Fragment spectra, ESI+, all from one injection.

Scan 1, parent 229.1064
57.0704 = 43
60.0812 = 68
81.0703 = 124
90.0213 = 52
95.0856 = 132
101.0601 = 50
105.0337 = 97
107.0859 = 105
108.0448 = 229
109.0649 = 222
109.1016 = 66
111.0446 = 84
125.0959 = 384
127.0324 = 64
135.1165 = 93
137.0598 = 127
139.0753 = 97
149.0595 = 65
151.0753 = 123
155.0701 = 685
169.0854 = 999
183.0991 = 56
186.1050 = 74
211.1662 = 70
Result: Neutral losses: C2H4O2 to 169.0854. Tentative formulas, best first: C11H17O5+ (score 0.90, explains 81%). The first would be C11H16O5 as [M+H]+. Assuming C11H17O5+: main product ions: 169.0854 C9H13O3+, 155.0701 C8H11O3+, 151.0753 C9H11O2+, 149.0595 C9H9O2+, 139.0753 C8H11O2+, 137.0598 C8H9O2+, 125.0959 C8H13O+, 111.0446 C6H7O2+, 109.1016 C8H13+, 109.0649 C7H9O+, 107.0859 C8H11+, 105.0337 C7H5O+, 101.0601 C5H9O2+, 95.0856 C7H11+, 81.0703 C6H9+, 57.0704 C4H9+. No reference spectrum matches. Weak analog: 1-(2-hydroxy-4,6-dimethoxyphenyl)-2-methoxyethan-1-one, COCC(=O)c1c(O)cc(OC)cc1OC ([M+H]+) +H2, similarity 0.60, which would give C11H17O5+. Observed at 435 s.

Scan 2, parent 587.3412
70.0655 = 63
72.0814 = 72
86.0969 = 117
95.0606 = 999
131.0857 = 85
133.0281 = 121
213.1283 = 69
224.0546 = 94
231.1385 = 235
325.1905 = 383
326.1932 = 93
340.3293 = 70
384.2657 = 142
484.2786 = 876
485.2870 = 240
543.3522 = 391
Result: Neutral losses: CO2 to 543.3522, C8H13NO5 to 384.2657. Fragments with one fitting formula: 131.0857 C10H11+, 95.0606 C5H7N2+, 86.0969 C5H12N+, 72.0814 C4H10N+, 70.0655 C4H8N+. Formula: undetermined. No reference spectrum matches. Observed at 437 s.

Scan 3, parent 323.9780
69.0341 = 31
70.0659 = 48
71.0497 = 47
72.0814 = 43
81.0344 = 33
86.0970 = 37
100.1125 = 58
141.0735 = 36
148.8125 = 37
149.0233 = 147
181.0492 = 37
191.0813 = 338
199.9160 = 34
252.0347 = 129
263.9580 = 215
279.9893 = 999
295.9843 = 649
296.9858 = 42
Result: Neutral losses: CO to 295.9843, CO2 to 279.9893, C2H4O2 to 263.9580. Fragments with one fitting formula: 100.1125 C6H14N+. Formula: undetermined. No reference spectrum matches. Observed at 440 s.

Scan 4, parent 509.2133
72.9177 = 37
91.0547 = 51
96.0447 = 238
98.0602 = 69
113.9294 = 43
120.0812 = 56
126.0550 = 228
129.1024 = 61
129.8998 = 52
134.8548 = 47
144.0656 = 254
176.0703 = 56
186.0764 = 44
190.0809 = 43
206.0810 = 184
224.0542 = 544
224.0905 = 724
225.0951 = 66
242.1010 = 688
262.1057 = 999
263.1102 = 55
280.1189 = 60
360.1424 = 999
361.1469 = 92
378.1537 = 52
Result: Fragments with one fitting formula: 144.0656 C6H10NO3+, 129.1024 C6H13N2O+, 126.0550 C6H8NO2+, 120.0812 C8H10N+, 98.0602 C5H8NO+, 96.0447 C5H6NO+, 91.0547 C7H7+. Tentative formulas, best first: C21H37N2O10S+ (score 0.10, explains 97%). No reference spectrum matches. Observed at 441 s.

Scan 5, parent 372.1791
71.0861 = 24
73.0473 = 335
90.0218 = 26
91.0577 = 98
124.0391 = 999 "C6H6NO2+"
130.0499 = 29
131.0851 = 404 "C10H11+"
132.0885 = 30
133.0281 = 269 "C8H5O2+"
145.1009 = 146 "C11H13+"
147.0440 = 25
148.0604 = 29
149.0594 = 112 "C9H9O2+"
161.0596 = 121 "C10H9O2+"
175.0751 = 50 "C11H11O2+"
187.1481 = 53 "C14H19+"
195.1164 = 33
213.1273 = 99 "C15H17O+"
224.0547 = 96 "C10H10NO5+"
231.1376 = 215 "C15H19O2+"
268.9782 = 50
270.9753 = 26
285.0074 = 171
286.0092 = 42
294.1261 = 25
312.8785 = 30
355.0702 = 35
372.1793 = 137 "C21H26NO5+ precursor"
Result: Likely formula C21H25NO5 ([M+H]+, ion C21H26NO5+). Confidence 0.77. Observed at 443 s.

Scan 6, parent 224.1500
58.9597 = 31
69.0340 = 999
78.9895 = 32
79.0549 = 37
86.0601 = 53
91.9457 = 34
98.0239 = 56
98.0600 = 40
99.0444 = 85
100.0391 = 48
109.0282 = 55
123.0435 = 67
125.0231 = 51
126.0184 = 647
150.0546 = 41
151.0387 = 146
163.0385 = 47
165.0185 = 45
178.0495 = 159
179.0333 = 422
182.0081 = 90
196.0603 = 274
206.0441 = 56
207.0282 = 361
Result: Formula: undetermined. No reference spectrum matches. Observed at 444 s.

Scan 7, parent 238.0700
53.0056 = 14
59.0496 = 37 "C3H7O+"
69.0339 = 85 "C4H5O+"
86.0604 = 33 "C4H8NO+"
91.0549 = 21
105.0335 = 124 "C7H5O+"
110.0593 = 16
150.0540 = 20
153.0179 = 129 "C7H5O4+ loss of C4H7NO"
163.0750 = 220 "C10H11O2+ loss of CHNO3"
163.9973 = 75
167.0700 = 134 "C9H11O3+ loss of C2HNO2"
178.0492 = 98 "C9H8NO3+ loss of C2H4O2"
182.0071 = 130
206.0436 = 72 "C10H8NO4+ loss of CH4O"
210.0752 = 197 "C10H12NO4+ loss of CO"
211.0788 = 16
222.0755 = 545
238.0703 = 999 "C11H12NO5+ precursor"
Result: Tentative composition C11H12NO5+. Confidence 0.68. Observed at 444 s.
Ranked candidates for C11H11NO5 [M+H]+: methyl 6-methoxy-3-oxo-4H-1,4-benzoxazine-8-carboxylate, COC(=O)c1cc(OC)cc2c1OCC(=O)N2 0.04 | methyl 7-methoxy-3-oxo-4H-1,4-benzoxazine-5-carboxylate, COC(=O)c1cc(OC)cc2c1NC(=O)CO2 0.03 | diethyl 3-cyanofuran-2,5-dicarboxylate, CCOC(=O)c1cc(C#N)c(C(=O)OCC)o1 0.03 | something else 0.90

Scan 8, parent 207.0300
59.0499 = 64
68.9978 = 51 "C3HO2+"
69.0339 = 61
73.0654 = 499
81.0339 = 51
83.0496 = 54
84.9604 = 34
95.0497 = 184
105.0699 = 32
109.0287 = 213 "C6H5O2+ loss of C4H2O3"
111.0443 = 63
121.0286 = 45 "C7H5O2+ loss of C3H2O3"
123.0442 = 243 "C7H7O2+ loss of C3O3"
133.0287 = 40 "C8H5O2+ loss of C2H2O3"
149.0229 = 38 "C8H5O3+ loss of C2H2O2"
150.0271 = 36
151.0392 = 199 "C8H7O3+ loss of C2O2"
151.1124 = 31
178.0491 = 64
179.0335 = 513 "C9H7O4+ loss of CO"
189.0188 = 76
189.1640 = 51
207.0285 = 999 "C10H7O5+ precursor"
Result: Tentative composition C10H7O5+. Confidence 0.84. Observed at 445 s.

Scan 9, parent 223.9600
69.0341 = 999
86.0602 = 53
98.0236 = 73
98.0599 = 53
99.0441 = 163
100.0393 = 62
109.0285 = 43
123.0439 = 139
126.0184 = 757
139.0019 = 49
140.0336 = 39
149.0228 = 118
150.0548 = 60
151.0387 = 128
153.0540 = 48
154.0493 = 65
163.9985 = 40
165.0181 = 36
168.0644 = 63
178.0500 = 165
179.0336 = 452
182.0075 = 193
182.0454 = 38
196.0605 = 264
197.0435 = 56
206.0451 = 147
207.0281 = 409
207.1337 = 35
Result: Formula: undetermined. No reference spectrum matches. Observed at 445 s.

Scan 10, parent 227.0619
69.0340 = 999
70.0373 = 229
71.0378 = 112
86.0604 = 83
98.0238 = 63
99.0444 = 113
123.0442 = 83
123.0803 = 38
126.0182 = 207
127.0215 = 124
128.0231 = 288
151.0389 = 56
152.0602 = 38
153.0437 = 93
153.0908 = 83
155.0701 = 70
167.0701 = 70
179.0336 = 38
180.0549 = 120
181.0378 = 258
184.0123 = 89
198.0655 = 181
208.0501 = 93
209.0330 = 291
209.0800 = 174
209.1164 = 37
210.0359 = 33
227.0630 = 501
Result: Fragments with one fitting formula: 86.0604 C4H8NO+. Formula: undetermined. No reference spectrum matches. Observed at 446 s.

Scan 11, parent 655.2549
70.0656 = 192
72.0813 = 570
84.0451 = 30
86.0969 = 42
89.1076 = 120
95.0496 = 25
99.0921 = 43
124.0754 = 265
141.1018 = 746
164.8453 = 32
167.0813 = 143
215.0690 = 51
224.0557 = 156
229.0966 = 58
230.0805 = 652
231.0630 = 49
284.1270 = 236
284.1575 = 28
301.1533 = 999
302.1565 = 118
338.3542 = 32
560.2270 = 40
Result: Fragments with one fitting formula: 89.1076 C4H13N2+, 72.0813 C4H10N+, 70.0656 C4H8N+. Often a marker: 70.0656 (proline immonium); isomers are possible. Formula: undetermined. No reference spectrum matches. Observed at 448 s.

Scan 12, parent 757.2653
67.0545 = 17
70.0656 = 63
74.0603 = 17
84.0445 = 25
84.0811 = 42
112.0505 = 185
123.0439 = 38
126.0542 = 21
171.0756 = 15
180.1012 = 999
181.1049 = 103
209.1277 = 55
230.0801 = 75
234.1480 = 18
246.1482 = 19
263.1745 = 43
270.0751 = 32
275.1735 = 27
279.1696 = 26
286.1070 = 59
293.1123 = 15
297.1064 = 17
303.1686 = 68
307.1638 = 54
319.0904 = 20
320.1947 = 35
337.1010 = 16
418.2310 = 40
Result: Fragments with one fitting formula: 112.0505 C4H6N3O+, 70.0656 C4H8N+. Formula: undetermined. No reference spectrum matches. Observed at 450 s.

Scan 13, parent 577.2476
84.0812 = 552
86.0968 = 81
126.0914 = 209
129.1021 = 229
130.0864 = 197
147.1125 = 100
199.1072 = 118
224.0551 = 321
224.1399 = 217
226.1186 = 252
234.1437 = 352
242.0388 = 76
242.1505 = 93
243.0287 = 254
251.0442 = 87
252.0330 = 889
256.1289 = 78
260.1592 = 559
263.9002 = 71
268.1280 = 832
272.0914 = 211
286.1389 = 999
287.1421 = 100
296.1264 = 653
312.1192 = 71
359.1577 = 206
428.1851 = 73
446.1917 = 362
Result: Fragments with one fitting formula: 147.1125 C6H15N2O2+, 130.0864 C6H12NO2+, 129.1021 C6H13N2O+, 126.0914 C7H12NO+, 86.0968 C5H12N+, 84.0812 C5H10N+. Often a marker: 84.0812 (lysine or pipecolate immonium); isomers are possible. Formula: undetermined. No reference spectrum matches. Observed at 450 s.

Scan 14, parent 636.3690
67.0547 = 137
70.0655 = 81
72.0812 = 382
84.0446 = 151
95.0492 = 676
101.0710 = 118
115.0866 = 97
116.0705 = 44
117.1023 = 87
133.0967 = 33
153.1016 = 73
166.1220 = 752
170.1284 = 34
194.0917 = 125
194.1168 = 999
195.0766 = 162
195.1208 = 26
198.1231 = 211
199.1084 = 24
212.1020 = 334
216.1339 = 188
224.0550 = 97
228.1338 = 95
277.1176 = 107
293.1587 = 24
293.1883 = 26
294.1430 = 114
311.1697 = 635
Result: Fragments with one fitting formula: 117.1023 C5H13N2O+, 115.0866 C5H11N2O+, 101.0710 C4H9N2O+, 95.0492 C6H7O+, 84.0446 C4H6NO+, 72.0812 C4H10N+, 70.0655 C4H8N+, 67.0547 C5H7+. Often a marker: 84.0446 (glutamate or glutamine fragment); isomers are possible. Formula: undetermined. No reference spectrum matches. Observed at 452 s.

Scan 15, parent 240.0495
69.0341 = 53 "C4H5O+"
81.0340 = 55 "C5H5O+"
95.0493 = 18
99.0442 = 12
105.0337 = 12
109.0284 = 28
121.0279 = 17
123.0437 = 14
126.0184 = 38
149.0233 = 23
151.0385 = 19
153.0542 = 14
163.0749 = 11
168.0287 = 12
177.0178 = 246 "C9H5O4+ loss of CH5NO2"
178.0208 = 15
178.0492 = 16
179.0333 = 61 "C9H7O4+ loss of CH3NO2"
182.0083 = 11
195.0285 = 56 "C9H7O5+ loss of CH3NO"
196.0600 = 835 "C9H10NO4+ loss of CO2"
197.0630 = 54
207.0285 = 22
222.0391 = 658 "C10H8NO5+ loss of H2O"
222.0721 = 79
223.0227 = 13
223.0425 = 49
224.0547 = 999
Result: Tentative composition C10H10NO6+. Confidence 0.74. Observed at 453 s.
Ranked candidates for C10H9NO6 [M+H]+: DCPG, NC(C(=O)O)c1ccc(C(=O)O)c(C(=O)O)c1 0.18 | something else 0.82

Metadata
Organisms in the study include: Bacteria, Fungi
Instrument: Q Exactive Plus
Study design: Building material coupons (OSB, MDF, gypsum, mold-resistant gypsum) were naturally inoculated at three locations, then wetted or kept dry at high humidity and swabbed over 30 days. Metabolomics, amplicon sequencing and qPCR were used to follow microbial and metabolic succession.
Material: building material coupon swab
Setting: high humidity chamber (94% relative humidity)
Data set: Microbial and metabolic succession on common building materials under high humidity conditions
